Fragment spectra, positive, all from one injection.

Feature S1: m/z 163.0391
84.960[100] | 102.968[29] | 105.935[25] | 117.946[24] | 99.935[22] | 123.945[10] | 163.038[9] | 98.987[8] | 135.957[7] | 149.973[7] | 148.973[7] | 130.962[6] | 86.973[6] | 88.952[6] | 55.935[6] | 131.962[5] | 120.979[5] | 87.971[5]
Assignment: Likely inorganic or metal-containing ion. (p = 0.80). Retention 388 s.

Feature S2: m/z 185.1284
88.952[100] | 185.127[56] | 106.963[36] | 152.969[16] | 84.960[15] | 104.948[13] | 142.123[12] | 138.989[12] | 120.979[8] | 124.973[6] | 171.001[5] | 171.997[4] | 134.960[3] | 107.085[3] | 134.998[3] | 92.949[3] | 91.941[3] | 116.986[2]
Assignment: Tentative composition C9H17N2O2+. The call may need more than this one scan. Much of the strong signal is not assigned to this ion. Retention 424 s.

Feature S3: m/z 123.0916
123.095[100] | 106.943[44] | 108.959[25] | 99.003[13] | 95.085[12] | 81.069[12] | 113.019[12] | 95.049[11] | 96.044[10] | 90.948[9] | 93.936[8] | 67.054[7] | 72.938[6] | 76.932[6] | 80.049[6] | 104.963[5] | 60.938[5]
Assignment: Tentative composition C7H11N2+. Another ion of the same compound would help confirm this. Retention 483 s.

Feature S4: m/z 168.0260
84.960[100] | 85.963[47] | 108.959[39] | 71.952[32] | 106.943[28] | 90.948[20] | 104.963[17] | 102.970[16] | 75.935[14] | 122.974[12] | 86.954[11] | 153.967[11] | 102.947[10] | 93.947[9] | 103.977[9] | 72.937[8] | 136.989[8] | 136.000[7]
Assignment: Likely inorganic or metal-containing ion. (p = 0.80). Retention 482 s.

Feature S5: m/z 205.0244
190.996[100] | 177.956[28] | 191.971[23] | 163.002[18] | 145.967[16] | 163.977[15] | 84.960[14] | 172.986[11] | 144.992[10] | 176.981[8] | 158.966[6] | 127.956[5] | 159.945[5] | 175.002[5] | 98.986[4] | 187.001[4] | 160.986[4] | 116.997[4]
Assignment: Likely inorganic or metal-containing ion. (p = 0.80). Retention 331 s.

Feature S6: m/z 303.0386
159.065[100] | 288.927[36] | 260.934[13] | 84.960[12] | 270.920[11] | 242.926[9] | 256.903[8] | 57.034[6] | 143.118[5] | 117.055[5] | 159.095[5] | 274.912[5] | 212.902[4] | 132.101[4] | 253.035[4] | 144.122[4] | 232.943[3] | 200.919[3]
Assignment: Formula: undetermined. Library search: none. Retention 455 s.

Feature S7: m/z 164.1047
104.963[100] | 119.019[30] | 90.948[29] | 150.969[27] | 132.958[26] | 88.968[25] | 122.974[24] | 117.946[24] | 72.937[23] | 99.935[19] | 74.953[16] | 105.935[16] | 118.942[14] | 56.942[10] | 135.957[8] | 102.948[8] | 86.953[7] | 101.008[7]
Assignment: The ion is C8H15NNaO+. Another ion of the same compound would help confirm this. Much of the strong signal is not assigned to this ion. Retention 472 s.

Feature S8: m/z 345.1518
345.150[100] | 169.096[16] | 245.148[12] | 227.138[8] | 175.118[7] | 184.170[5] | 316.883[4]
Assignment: Formula: undetermined. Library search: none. Retention 336 s.

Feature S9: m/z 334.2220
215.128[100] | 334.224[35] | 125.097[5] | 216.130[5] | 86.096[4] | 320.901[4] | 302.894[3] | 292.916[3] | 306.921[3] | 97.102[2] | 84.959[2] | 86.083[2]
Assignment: Candidate ion formulas, none certain: C16H32NO6+ (score 0.73, explains 48%). Assuming C16H32NO6+: fragment formulas: 215.128 C11H19O4+, 125.097 C8H13O+, 86.096 C5H12N+. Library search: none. Retention 398 s.

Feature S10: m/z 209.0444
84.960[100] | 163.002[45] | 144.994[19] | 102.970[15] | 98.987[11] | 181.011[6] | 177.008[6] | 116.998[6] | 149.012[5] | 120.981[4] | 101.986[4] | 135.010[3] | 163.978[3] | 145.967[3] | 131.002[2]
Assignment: Likely calcium adduct ion: CaC5H12N3O2Na+. (p = 0.66). Retention 404 s.

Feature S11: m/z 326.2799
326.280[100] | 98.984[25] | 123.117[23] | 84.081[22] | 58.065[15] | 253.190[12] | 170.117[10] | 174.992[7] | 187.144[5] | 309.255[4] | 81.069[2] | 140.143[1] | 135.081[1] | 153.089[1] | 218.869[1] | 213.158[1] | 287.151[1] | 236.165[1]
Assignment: C18H36N3O2+; most likely C18H35N3O2 as [M+H]+. No structure assigned. Likely class: Fatty Acyls. (p = 0.99). Retention 374 s.
Fragment ions: 58.065 C3H8N+ | 81.069 C6H9+ | 84.081 C5H10N+ | 123.117 C9H15+ | 135.081 C9H11O+ | 140.143 C9H18N+ | 170.117 C9H16NO2+ | 187.144 C9H19N2O2+ | 253.190 C14H25N2O2+ (loss of C4H11N) | 326.280 C18H36N3O2+ precursor
Chance of each structure for C18H35N3O2 [M+H]+: CC1(C)CC(NC(=O)CCCCCCCC(N)=O)CC(C)(C)N1 (in silico), p=0.19 | not listed, p=0.81

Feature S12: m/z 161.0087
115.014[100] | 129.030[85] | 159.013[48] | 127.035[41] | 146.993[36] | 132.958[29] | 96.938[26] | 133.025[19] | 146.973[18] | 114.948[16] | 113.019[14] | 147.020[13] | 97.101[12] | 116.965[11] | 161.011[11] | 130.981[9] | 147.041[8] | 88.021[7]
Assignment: Formula: undetermined. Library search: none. Retention 477 s.

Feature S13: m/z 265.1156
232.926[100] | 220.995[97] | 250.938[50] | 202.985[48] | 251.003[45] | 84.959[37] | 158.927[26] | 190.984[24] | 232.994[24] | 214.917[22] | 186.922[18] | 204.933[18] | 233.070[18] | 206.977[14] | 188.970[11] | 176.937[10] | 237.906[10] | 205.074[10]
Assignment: The ion is C11H18N2NaO4+. Another ion of the same compound would help confirm this. Much of the strong signal is not assigned to this ion. Retention 395 s.

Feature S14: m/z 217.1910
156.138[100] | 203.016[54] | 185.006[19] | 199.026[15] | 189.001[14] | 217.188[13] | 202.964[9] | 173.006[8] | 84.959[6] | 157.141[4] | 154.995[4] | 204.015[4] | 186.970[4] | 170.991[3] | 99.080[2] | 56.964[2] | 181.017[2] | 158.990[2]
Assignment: Tentative composition C11H25N2O2+. Retention 362 s.

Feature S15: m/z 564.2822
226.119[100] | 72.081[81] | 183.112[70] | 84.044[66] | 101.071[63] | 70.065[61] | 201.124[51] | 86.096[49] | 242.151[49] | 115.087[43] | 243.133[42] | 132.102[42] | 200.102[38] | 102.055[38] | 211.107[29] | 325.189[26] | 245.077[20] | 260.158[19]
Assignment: Formula: undetermined. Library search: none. Retention 484 s.

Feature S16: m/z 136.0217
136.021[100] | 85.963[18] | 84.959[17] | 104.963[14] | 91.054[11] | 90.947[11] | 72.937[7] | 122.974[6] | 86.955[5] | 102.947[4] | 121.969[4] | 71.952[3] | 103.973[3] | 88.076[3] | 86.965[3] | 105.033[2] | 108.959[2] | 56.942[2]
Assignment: Likely inorganic or metal-containing ion. (p = 0.80). Retention 348 s.

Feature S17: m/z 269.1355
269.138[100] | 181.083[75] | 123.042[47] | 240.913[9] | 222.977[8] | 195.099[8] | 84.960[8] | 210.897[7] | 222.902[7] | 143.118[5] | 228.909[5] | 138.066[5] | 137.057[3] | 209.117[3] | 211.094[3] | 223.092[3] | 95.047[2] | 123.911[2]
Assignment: Formula: undetermined. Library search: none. Retention 412 s.

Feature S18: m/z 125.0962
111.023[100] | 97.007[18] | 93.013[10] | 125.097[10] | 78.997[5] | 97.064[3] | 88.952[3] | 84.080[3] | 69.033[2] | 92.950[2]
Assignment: The ion is C8H13O+. A better scan would help confirm this. Much of the strong signal is not assigned to this ion. Retention 400 s.

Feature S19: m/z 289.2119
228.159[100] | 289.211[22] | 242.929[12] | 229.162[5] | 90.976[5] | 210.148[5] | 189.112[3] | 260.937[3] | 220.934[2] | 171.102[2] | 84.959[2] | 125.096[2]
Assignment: Candidate ion formulas, none certain: C14H29N2O4+ (score 0.51, explains 50%). If right, neutral C14H28N2O4, [M+H]+. Assuming C14H29N2O4+: assigned ions: 228.159 C12H22NO3+, 210.148 C12H20NO2+. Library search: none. Retention 378 s.

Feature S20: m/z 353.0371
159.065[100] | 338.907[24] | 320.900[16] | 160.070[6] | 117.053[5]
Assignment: Candidate ion formulas, none certain: C13H13N4O4S2+ (score 0.24, explains 52%). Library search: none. Retention 450 s.

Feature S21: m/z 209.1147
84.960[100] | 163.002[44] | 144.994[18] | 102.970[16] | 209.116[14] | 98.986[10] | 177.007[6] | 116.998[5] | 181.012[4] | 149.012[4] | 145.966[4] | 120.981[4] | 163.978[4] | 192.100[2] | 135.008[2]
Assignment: Tentative composition C10H18NaO3+. The call may need more than this one scan. Much of the strong signal is not assigned to this ion. Retention 405 s.

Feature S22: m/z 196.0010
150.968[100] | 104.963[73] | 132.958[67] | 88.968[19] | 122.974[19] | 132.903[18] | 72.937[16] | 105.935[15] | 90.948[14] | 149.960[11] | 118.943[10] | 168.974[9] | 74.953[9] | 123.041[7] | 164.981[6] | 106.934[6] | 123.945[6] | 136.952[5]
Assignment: Likely inorganic or metal-containing ion. (p = 0.80). Retention 350 s.

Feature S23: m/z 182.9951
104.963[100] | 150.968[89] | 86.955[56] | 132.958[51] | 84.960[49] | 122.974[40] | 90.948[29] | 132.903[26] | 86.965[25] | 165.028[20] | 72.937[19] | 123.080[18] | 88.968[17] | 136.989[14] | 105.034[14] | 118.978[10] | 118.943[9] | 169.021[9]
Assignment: Likely inorganic or metal-containing ion. (p = 0.80). Retention 418 s.

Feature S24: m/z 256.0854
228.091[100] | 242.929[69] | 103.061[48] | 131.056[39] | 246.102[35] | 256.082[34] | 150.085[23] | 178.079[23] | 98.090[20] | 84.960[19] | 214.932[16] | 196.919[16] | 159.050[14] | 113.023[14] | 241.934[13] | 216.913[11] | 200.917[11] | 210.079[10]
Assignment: Precursor loses CO to 228.091. Formula: undetermined. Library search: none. Retention 440 s.

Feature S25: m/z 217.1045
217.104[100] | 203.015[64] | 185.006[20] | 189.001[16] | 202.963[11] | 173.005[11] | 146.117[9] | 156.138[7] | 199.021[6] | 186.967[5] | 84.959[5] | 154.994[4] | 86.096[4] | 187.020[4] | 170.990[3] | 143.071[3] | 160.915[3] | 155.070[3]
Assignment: Formula: undetermined. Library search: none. Retention 366 s.

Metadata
Sample origin: Mus musculus
Mass spectrometer: Q Exactive HF
Sample metadata: material: pancreatic islets
Title: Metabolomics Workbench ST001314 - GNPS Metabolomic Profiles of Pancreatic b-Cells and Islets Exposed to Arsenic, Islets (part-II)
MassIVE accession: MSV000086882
